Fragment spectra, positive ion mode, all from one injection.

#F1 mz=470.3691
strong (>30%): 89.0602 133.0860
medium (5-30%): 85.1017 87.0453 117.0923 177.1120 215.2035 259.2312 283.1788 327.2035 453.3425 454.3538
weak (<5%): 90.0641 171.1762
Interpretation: Tentatively CCCCCCCCCOCCOCCOCCOCCOCCOCCOCCO (C23H48O8, [M+NH4]+). Likely class: Organooxygen compounds. (p = 0.62). Elutes at 5.7 min.
Peak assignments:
- 85.1017 = C6H13+
- 87.0453 = C4H7O2+
- 89.0602 = C4H9O2+
- 117.0923 = C6H13O2+
- 133.0860 = C6H13O3+
- 171.1762 = C11H23O+
- 177.1120 = C8H17O4+
- 215.2035 = C13H27O2+
- 283.1788 = C12H27O7+
- 327.2035 = C14H31O8+
- 453.3425 = C23H49O8+ loss of NH3
Chance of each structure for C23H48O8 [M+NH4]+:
- CCCCCCCCCOCCOCCOCCOCCOCCOCCOCCO, p=0.62
- something else, p=0.38

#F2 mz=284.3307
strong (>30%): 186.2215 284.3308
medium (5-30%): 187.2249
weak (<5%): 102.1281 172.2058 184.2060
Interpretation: Best ion formula, uncertain: C19H42N+. (p = 0.77). Elutes at 5.7 min.
Peak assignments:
- 102.1281 = C6H16N+
- 186.2215 = C12H28N+ loss of C7H14
- 284.3308 = precursor

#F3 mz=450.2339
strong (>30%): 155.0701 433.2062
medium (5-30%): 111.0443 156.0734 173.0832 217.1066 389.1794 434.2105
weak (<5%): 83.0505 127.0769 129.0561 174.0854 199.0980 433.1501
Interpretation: [M+NH4]+ of C20H32O10, probably 1,4,7,14,17,20-hexaoxacyclohexacosane-8,13,21,26-tetrone, O=C1CCCCC(=O)OCCOCCOC(=O)CCCCC(=O)OCCOCCO1. Likely class: Carboxylic acids and derivatives. (p = 0.74). Elutes at 5.7 min.
Peak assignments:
- 111.0443 = C6H7O2+
- 127.0769 = C7H11O2+
- 155.0701 = C8H11O3+
- 173.0832 = C8H13O4+
- 217.1066 = C10H17O5+
- 389.1794 = C18H29O9+ loss of C2H7NO
- 433.2062 = C20H33O10+ loss of NH3
Chance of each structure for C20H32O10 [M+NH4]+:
- 1,4,7,14,17,20-hexaoxacyclohexacosane-8,13,21,26-tetrone, O=C1CCCCC(=O)OCCOCCOC(=O)CCCCC(=O)OCCOCCO1, p=0.74
- something else, p=0.26

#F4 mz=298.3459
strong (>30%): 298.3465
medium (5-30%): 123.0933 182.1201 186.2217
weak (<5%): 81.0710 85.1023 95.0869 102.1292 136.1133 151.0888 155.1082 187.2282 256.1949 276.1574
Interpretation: Composition C20H44N+; not identified further. A better scan would help confirm this. Elutes at 5.7 min.

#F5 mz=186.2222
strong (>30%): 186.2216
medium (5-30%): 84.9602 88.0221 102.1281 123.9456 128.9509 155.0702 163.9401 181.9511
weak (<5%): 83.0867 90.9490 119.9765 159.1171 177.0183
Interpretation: Composition C12H28N+; not identified further. May be an in-source fragment. Elutes at 5.4 min.

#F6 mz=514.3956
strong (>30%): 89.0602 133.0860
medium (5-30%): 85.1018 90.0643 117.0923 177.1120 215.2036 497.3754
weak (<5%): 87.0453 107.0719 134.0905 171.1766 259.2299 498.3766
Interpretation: Tentatively CCCCCCCCCOCCOCCOCCOCCOCCOCCOCCOCCO (C25H52O9, [M+NH4]+). Likely class: Organooxygen compounds. (p = 0.64). Elutes at 5.7 min.
Peak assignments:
- 85.1018 = C6H13+
- 89.0602 = C4H9O2+
- 117.0923 = C6H13O2+
- 133.0860 = C6H13O3+
- 177.1120 = C8H17O4+
- 215.2036 = C13H27O2+
- 497.3754 = C25H53O9+ loss of NH3
Chance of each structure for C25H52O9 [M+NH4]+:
- CCCCCCCCCOCCOCCOCCOCCOCCOCCOCCOCCO, p=0.64
- something else, p=0.36

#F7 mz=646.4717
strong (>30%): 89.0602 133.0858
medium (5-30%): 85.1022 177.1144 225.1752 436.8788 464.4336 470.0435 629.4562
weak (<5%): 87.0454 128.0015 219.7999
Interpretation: Tentatively CCCCCCCCCOCCOCCOCCOCCOCCOCCOCCOCCOCCOCCOCCO (C31H64O12, [M+NH4]+). Likely class: Organooxygen compounds. (p = 0.66). Elutes at 5.7 min.
Peak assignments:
- 85.1022 = C6H13+
- 87.0454 = C4H7O2+
- 89.0602 = C4H9O2+
- 133.0858 = C6H13O3+
- 177.1144 = C8H17O4+
Chance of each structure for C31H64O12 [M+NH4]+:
- CCCCCCCCCOCCOCCOCCOCCOCCOCCOCCOCCOCCOCCOCCO, p=0.66
- something else, p=0.34

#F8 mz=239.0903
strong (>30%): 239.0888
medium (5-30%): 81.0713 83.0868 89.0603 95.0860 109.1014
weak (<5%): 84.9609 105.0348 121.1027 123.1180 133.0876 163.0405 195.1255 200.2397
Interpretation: Tentatively Lactone G (AA-DEG), O=C1CCCCC(=O)OCCOCCO1 (C10H16O5, [M+Na]+). This ion alone may not settle the call. (p = 0.58). Elutes at 5.8 min.
Peak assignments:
- 81.0713 = C6H9+
- 83.0868 = C6H11+
- 89.0603 = C4H9O2+
- 95.0860 = C7H11+
- 105.0348 = C7H5O+
- 109.1014 = C8H13+
- 121.1027 = C9H13+
- 133.0876 = C6H13O3+
- 239.0888 = precursor

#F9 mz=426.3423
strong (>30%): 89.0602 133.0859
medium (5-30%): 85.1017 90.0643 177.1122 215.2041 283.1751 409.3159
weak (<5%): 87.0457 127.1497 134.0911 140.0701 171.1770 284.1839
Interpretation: Tentatively CCCCCCCCCOCCOCCOCCOCCOCCOCCO (C21H44O7, [M+NH4]+). Likely class: Organooxygen compounds. (p = 0.65). Elutes at 5.7 min.
Peak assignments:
- 85.1017 = C6H13+
- 89.0602 = C4H9O2+
- 133.0859 = C6H13O3+
- 177.1122 = C8H17O4+
- 283.1751 = C12H27O7+
- 409.3159 = C21H45O7+ loss of NH3
Chance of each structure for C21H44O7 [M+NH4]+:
- CCCCCCCCCOCCOCCOCCOCCOCCOCCO, p=0.65
- something else, p=0.35

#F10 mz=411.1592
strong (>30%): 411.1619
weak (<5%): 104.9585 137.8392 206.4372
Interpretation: Best ion formula, uncertain: C18H28NaO9+. This ion alone may not settle the call. Elutes at 5.7 min.

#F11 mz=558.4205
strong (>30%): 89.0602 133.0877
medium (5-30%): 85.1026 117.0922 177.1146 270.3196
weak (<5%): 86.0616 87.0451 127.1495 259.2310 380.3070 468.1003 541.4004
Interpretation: Tentatively CCCCCCCCCOCCOCCOCCOCCOCCOCCOCCOCCOCCO (C27H56O10, [M+NH4]+). Likely class: Organooxygen compounds. (p = 0.69). Elutes at 5.7 min.
Peak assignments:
- 85.1026 = C6H13+
- 87.0451 = C4H7O2+
- 89.0602 = C4H9O2+
- 117.0922 = C6H13O2+
- 133.0877 = C6H13O3+
- 177.1146 = C8H17O4+
- 541.4004 = C27H57O10+ loss of NH3
Chance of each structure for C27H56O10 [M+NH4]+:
- CCCCCCCCCOCCOCCOCCOCCOCCOCCOCCOCCOCCO, p=0.69
- something else, p=0.31

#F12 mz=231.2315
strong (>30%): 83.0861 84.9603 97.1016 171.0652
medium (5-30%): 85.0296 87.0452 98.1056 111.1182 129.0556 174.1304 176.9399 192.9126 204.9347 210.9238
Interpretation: C14H31O2+; most likely C14H30O2 as [M+H]+. No structure assigned. A better scan would help confirm this. (p = 0.83). Elutes at 5.5 min.
Peak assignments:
- 83.0861 = C6H11+
- 97.1016 = C7H13+
- 111.1182 = C8H15+

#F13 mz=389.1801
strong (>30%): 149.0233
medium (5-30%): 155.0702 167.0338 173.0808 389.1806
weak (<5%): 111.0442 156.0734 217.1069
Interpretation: Tentatively 1,4,7,14,17-pentaoxacyclotricosane-8,13,18,23-tetrone, O=C1CCCCC(=O)OCCOC(=O)CCCCC(=O)OCCOCCO1 (C18H28O9, [M+H]+). (p = 0.61). Elutes at 5.4 min.
Peak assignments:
- 149.0233 = C8H5O3+
- 155.0702 = C8H11O3+
- 167.0338 = C8H7O4+
- 173.0808 = C8H13O4+
- 217.1069 = C10H17O5+
- 389.1806 = precursor
Chance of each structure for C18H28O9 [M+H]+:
- 1,4,7,14,17-pentaoxacyclotricosane-8,13,18,23-tetrone, O=C1CCCCC(=O)OCCOC(=O)CCCCC(=O)OCCOCCO1, p=0.61
- something else, p=0.39

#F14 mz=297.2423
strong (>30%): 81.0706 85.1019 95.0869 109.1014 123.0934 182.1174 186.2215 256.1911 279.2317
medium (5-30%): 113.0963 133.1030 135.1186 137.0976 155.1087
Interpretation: Composition C18H33O3+; not identified further. (p = 0.97). Elutes at 5.7 min.
Peak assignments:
- 81.0706 = C6H9+
- 85.1019 = C6H13+
- 95.0869 = C7H11+
- 109.1014 = C8H13+
- 113.0963 = C7H13O+
- 133.1030 = C10H13+
- 135.1186 = C10H15+
- 137.0976 = C9H13O+
- 155.1087 = C9H15O2+
- 279.2317 = C18H31O2+ loss of H2O

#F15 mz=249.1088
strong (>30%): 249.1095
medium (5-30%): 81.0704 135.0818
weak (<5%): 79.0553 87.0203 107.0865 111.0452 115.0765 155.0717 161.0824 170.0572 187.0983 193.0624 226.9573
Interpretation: Best ion formula, uncertain: C12H18NaO4+. A better scan would help confirm this. (p = 0.51). Elutes at 5.4 min.
Peak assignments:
- 79.0553 = C6H7+
- 81.0704 = C6H9+
- 107.0865 = C8H11+
- 111.0452 = C6H7O2+
- 115.0765 = C6H11O2+
- 135.0818 = C9H11O+
- 155.0717 = C8H11O3+ loss of C4H7NaO
- 161.0824 = C7H13O4+ loss of C5H5Na
- 187.0983 = C9H15O4+ loss of C3H3Na
- 249.1095 = precursor
Chance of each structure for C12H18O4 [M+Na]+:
- CCCCOC(=O)C1=CC(=O)CC(C)(C)O1, p=0.13
- something else, p=0.87

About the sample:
Organism or sample type: Homo sapiens
Acquired on: Q Exactive
Preparation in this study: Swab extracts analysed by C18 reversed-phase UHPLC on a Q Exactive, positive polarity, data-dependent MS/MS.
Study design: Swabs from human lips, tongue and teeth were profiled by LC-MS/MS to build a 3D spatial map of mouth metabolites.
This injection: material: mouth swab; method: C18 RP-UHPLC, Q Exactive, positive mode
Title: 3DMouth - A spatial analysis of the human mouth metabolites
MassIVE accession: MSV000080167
